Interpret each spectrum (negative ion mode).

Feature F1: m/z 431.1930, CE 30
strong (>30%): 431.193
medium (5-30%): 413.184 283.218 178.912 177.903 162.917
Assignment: Ion formula probably C20H31O10-. A better scan would help confirm this. Retention 356 s.

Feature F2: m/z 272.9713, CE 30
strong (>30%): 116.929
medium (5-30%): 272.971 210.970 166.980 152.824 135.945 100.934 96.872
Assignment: Likely inorganic or metal-containing ion. (p = 0.80). Retention 353 s.

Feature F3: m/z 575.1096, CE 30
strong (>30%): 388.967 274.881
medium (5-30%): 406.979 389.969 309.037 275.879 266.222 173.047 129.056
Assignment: Likely inorganic or metal-containing ion. (p = 0.80) The spectrum may be mixed. Retention 355 s.

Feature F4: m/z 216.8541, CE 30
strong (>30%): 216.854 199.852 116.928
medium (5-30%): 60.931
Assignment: Likely inorganic or metal-containing ion. A better scan would help confirm this. (p = 0.78). Retention 358 s.

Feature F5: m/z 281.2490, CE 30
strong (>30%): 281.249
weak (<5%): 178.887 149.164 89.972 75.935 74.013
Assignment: Ion formula probably C18H33O2-. May be an in-source fragment. Retention 356 s.

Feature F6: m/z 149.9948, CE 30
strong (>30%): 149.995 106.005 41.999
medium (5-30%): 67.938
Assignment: Ion formula probably C5N3O3-. Retention 355 s.

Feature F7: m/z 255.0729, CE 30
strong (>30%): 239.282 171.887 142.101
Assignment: Ion formula probably C8H15O9-. Retention 357 s.

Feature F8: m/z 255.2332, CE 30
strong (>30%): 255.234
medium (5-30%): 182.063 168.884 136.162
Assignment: Ion formula probably C16H31O2-. The spectrum may be mixed. Retention 354 s.

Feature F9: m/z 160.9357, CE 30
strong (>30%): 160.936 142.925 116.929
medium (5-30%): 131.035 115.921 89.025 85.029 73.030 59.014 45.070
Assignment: Likely inorganic or metal-containing ion. (p = 0.80). Retention 358 s.

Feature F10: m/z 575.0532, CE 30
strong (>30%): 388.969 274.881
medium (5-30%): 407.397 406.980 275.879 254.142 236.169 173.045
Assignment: Likely inorganic or metal-containing ion. (p = 0.80) The spectrum may be mixed. Retention 355 s.

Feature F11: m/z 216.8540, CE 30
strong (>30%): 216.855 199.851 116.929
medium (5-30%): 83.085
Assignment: Likely inorganic or metal-containing ion. A better scan would help confirm this. (p = 0.78). Retention 353 s.

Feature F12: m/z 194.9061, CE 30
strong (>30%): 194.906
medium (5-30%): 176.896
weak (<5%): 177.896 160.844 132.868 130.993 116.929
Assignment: Likely inorganic or metal-containing ion. (p = 0.80). Retention 358 s.

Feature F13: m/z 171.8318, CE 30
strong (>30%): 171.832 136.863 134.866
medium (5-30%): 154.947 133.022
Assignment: Likely inorganic or metal-containing ion. A better scan would help confirm this. (p = 0.78). Retention 356 s.

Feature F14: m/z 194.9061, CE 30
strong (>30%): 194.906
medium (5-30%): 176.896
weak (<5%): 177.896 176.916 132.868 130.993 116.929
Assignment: Likely inorganic or metal-containing ion. (p = 0.80). Retention 354 s.

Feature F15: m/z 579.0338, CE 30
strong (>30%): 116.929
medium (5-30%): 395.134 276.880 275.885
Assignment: Likely inorganic or metal-containing ion. A better scan would help confirm this. (p = 0.78). Retention 355 s.

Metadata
Species: Thermus thermophilus
Instrument: Thermo Orbitrap Exploris 120
Treatment: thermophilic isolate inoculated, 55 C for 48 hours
Group: thermophile
Material: sterilized milk culture
Method: negative ion mode
Strain: isolate AR1
This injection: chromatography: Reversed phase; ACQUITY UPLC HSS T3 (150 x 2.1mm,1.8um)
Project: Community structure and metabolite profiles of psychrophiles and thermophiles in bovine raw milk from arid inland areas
